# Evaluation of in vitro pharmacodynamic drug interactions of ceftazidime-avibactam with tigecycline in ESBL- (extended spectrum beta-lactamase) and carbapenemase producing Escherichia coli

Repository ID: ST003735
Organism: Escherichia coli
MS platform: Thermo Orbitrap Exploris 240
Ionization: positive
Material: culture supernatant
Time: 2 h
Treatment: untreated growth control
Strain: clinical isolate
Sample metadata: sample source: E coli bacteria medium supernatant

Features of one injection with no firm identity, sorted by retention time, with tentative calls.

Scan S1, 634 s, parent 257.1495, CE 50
98.096 <100> = C6H12N+ loss of C6H9NO4
70.065 <19> = C4H8N+ loss of C8H13NO4
98.060 <18> = C5H8NO+ loss of C7H13NO3
84.080 <12> = C5H10N+ loss of C7H11NO4
113.018 <8>
71.909 <7>
Best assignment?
Ion C12H21N2O4+, likely [M+H]+ of C12H20N2O4; structure open.
Chance of each structure for C12H20N2O4 [M+H]+: CCC(C)C(NC(=O)CN1CCCC1=O)C(=O)O (10%); CC(C)CC(NC(=O)C1CCCN1C=O)C(=O)O (in silico) (6%); CCC(C)C(NC(=O)C1CCCN1C=O)C(=O)O (in silico) (5%); CC(C)CC(NC(=O)CN1CCCC1=O)C(=O)O (3%); something else (76%)

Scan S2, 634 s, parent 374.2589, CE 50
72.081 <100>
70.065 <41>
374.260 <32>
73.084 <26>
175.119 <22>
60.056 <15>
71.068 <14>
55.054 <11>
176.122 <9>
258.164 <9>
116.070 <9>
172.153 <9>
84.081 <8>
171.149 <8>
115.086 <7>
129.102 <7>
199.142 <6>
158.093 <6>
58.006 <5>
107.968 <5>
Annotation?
Tentatively Val-Val-Arg, CC(C)C(N)C(=O)NC(C(=O)NC(CCCN=C(N)N)C(=O)O)C(C)C or a related isomer (C16H32N6O4, [M+H]+). Likely class: Polypeptides. What was isolated is the M+1 isotope of that ion.

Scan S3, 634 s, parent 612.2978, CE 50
70.065 <100> = C4H8N+
86.060 <32> = C4H8NO+
189.087 <27>
127.087 <22> = C6H11N2O+
286.139 <17> = C12H20N3O5+
171.077 <16> = C7H11N2O3+
143.082 <13> = C6H11N2O2+
72.081 <12> = C4H10N+
154.877 <10>
511.991 <10>
176.865 <9>
69.049 <9>
Which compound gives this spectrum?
Ion formula probably C26H42N7O10+.

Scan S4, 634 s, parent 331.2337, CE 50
84.081 <100> = C5H10N+
129.102 <41> = C6H13N2O+
86.096 <12> = C5H12N+
197.165 <7> = C11H21N2O+ loss of C4H10N2O3
Best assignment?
Tentatively Lys-Ala-Leu, CC(C)CC(NC(=O)C(C)NC(=O)C(N)CCCCN)C(=O)O or a related isomer (C15H30N4O4, [M+H]+). Likely class: Polypeptides.
Chance of each structure for C15H30N4O4 [M+H]+: Lys-Ala-Ile, CCC(C)C(NC(=O)C(C)NC(=O)C(N)CCCCN)C(=O)O (30%); Lys-Ala-Leu, CC(C)CC(NC(=O)C(C)NC(=O)C(N)CCCCN)C(=O)O (12%); Lys-Ile-Ala, CCC(C)C(NC(=O)C(N)CCCCN)C(=O)NC(C)C(=O)O (5%); something else (53%)

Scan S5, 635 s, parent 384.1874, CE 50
110.071 <100> = C5H8N3+
156.077 <37> = C6H10N3O2+
86.097 <11> = C5H12N+
81.924 <9>
340.842 <9>
What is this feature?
Tentatively CC(C)CC(NC(=O)C(N)CC(=O)O)C(=O)NC(Cc1cnc[nH]1)C(=O)O or a related isomer (C16H25N5O6, [M+H]+). Likely class: Polypeptides.

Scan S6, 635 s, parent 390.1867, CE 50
86.096 <100> = C5H12N+
84.044 <44> = C4H6NO+
70.065 <26> = C4H8N+
130.050 <21> = C5H8NO3+
84.081 <18> = C5H10N+
135.947 <16>
329.855 <15>
338.661 <15>
Identity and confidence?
Ion C16H28N3O8+, likely [M+H]+ of C16H27N3O8; structure open.
Chance of each structure for C16H27N3O8 [M+H]+: Leu-Glu-Glu, CC(C)CC(N)C(=O)NC(CCC(=O)O)C(=O)NC(CCC(=O)O)C(=O)O (17%); Ile-Glu-Glu, CCC(C)C(N)C(=O)NC(CCC(=O)O)C(=O)NC(CCC(=O)O)C(=O)O (8%); something else (75%)

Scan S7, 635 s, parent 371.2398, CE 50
70.065 <100> = C4H8N+
175.119 <25> = C6H15N4O2+ loss of C10H16N2O2
371.240 <18> = C16H31N6O4+ (precursor)
169.133 <13> = C9H17N2O+
72.081 <12> = C4H10N+
60.056 <8>
116.071 <7> = C5H10NO2+
158.092 <5> = C6H12N3O2+
197.129 <4> = C10H17N2O2+ loss of C6H14N4O2
Which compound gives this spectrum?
Tentatively prolylvalylarginine, CC(C)C(NC(=O)C1CCCN1)C(=O)NC(CCCN=C(N)N)C(=O)O or a related isomer (C16H30N6O4, [M+H]+). Likely class: Polypeptides.
Chance of each structure for C16H30N6O4 [M+H]+: prolylvalylarginine, CC(C)C(NC(=O)C1CCCN1)C(=O)NC(CCCN=C(N)N)C(=O)O (66%); something else (34%)

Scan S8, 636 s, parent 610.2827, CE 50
70.065 <100> = C4H8N+
127.087 <45> = C6H11N2O+
189.087 <27> = C7H13N2O4+
286.139 <24> = C12H20N3O5+
86.060 <23> = C4H8NO+
399.184 <15> = C12H27N6O9+
548.333 <14>
69.956 <13>
95.973 <13>
196.200 <13>
Identity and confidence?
Tentatively NCC(=O)N1CCCC1C(=O)N1CC(O)CC1C(=O)NCC(=O)N1CCCC1C(=O)N1CC(O)CC1C(=O)NCC(=O)O or a related isomer (C26H39N7O10, [M+H]+). Likely class: Carboxylic acids and derivatives.
Chance of each structure for C26H39N7O10 [M+H]+: NCC(=O)N1CCCC1C(=O)N1CC(O)CC1C(=O)NCC(=O)N1CCCC1C(=O)N1CC(O)CC1C(=O)NCC(=O)O (52%); something else (48%)

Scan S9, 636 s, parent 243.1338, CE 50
84.081 <100> = C5H10N+ loss of C6H9NO4
98.096 <29> = C6H12N+ loss of C5H7NO4
86.096 <13> = C5H12N+ loss of C6H7NO4
70.065 <6> = C4H8N+ loss of C7H11NO4
84.044 <5> = C4H6NO+ loss of C7H13NO3
56.049 <5> = C3H6N+ loss of C8H13NO4
Annotation?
Ion C11H19N2O4+, likely [M+H]+ of C11H18N2O4; structure open. Likely class: Carboxylic acids and derivatives. The spectrum may be mixed.
Chance of each structure for C11H18N2O4 [M+H]+: 2-amino-6-[(2S)-2-aminopent-4-ynoyl]oxyhexanoic acid, C#CCC(N)C(=O)OCCCCC(N)C(=O)O (5%); C#CCOC(=O)N(C)CCCCC(N)C(=O)O (in silico) (4%); 2-amino-6-(but-3-ynoxycarbonylamino)hexanoic acid, C#CCCOC(=O)NCCCCC(N)C(=O)O (4%); C#CCOCC(=O)NCCCCC(N)C(=O)O (in silico) (3%); something else (84%)

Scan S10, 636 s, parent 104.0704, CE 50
56.049 <100> = C3H6N+ loss of CH4O2
61.011 <39>
104.070 <8> = C4H10NO2+ (precursor)
57.033 <8> = C3H5O+ loss of CH5NO
74.060 <5> = C3H8NO+ loss of CH2O
58.065 <4> = C3H8N+ loss of CH2O2
Annotation?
Ion C4H10NO2+, likely [M+H]+ of C4H9NO2; structure open.
Chance of each structure for C4H9NO2 [M+H]+: (3-aminooxetan-3-yl)methanol, NC1(CO)COC1 (11%); something else (89%)

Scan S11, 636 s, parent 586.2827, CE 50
70.065 <100> = C4H8N+
171.076 <15> = C7H11N2O3+
143.081 <12> = C6H11N2O2+
411.053 <11>
153.120 <11>
86.060 <11> = C4H8NO+
127.086 <11> = C6H11N2O+
410.978 <10>
141.911 <10>
217.147 <10>
99.957 <9>
What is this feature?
Ion C24H40N7O10+, likely [M+H]+ of C24H39N7O10; structure open. Likely class: Polypeptides. This scan alone may not settle the call.

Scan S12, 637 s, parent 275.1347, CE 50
84.081 <100> = C5H10N+ loss of C5H9N3O5
70.065 <59> = C4H8N+
72.081 <35> = C4H10N+
175.119 <26> = C6H15N4O2+ loss of C4H4O3
73.084 <20>
176.123 <17>
What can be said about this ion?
Tentatively 5-carbamimidamido-2-(3-carboxypropanoylamino)pentanoic acid, NC(N)=NCCCC(NC(=O)CCC(=O)O)C(=O)O or a related isomer (C10H18N4O5, [M+H]+). This scan alone may not settle the call. The spectrum may be mixed.

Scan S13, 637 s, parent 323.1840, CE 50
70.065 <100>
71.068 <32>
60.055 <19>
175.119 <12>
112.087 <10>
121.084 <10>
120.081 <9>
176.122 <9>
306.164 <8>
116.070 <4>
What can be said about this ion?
Small ions: 120.081 C8H10N+, 112.087 C5H10N3+, 70.065 C4H8N+. Possible markers: 70.065 (proline immonium). The spectrum may be mixed.

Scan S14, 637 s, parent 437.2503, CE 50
136.076 <100> = C8H10NO+
72.081 <55> = C4H10N+
70.065 <49> = C4H8N+
175.119 <39> = C6H15N4O2+
235.144 <28> = C13H19N2O2+
437.251 <26> = C20H33N6O5+ (precursor)
91.054 <16> = C7H7+
119.049 <15> = C8H7O+
60.056 <13>
116.071 <13> = C5H10NO2+
158.092 <10> = C6H12N3O2+
257.161 <10> = C11H21N4O3+ loss of C9H12N2O2
115.087 <7> = C5H11N2O+
112.087 <6> = C5H10N3+
130.097 <6> = C5H12N3O+
142.098 <6> = C6H12N3O+
420.225 <5> = C20H30N5O5+ loss of NH3
263.139 <4> = C14H19N2O3+ loss of C6H14N4O2
55.054 <4> = C4H7+
Which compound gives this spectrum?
Tentatively Tyr-Val-Arg, CC(C)C(NC(=O)C(N)Cc1ccc(O)cc1)C(=O)NC(CCCN=C(N)N)C(=O)O or a related isomer (C20H32N6O5, [M+H]+). Likely class: Polypeptides.
Chance of each structure for C20H32N6O5 [M+H]+: Tyr-Val-Arg, CC(C)C(NC(=O)C(N)Cc1ccc(O)cc1)C(=O)NC(CCCN=C(N)N)C(=O)O (24%); something else (76%)

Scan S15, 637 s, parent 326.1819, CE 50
110.071 <100> = C5H8N3+
156.077 <45> = C6H10N3O2+ loss of C8H14N2O2
86.096 <32> = C5H12N+
143.118 <16> = C7H15N2O+ loss of C7H9N3O3
95.061 <6> = C5H7N2+
83.060 <5> = C4H7N2+
69.070 <4> = C5H9+
75.056 <4> = C2H7N2O+
What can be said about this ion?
Tentatively CCC(C)C(NC(=O)CN)C(=O)NC(Cc1cnc[nH]1)C(=O)O or a related isomer (C14H23N5O4, [M+H]+). Likely class: Polypeptides.
Chance of each structure for C14H23N5O4 [M+H]+: CCC(C)C(NC(=O)CN)C(=O)NC(Cc1cnc[nH]1)C(=O)O (38%); CC(C)CC(NC(=O)CN)C(=O)NC(Cc1cnc[nH]1)C(=O)O (5%); something else (57%)
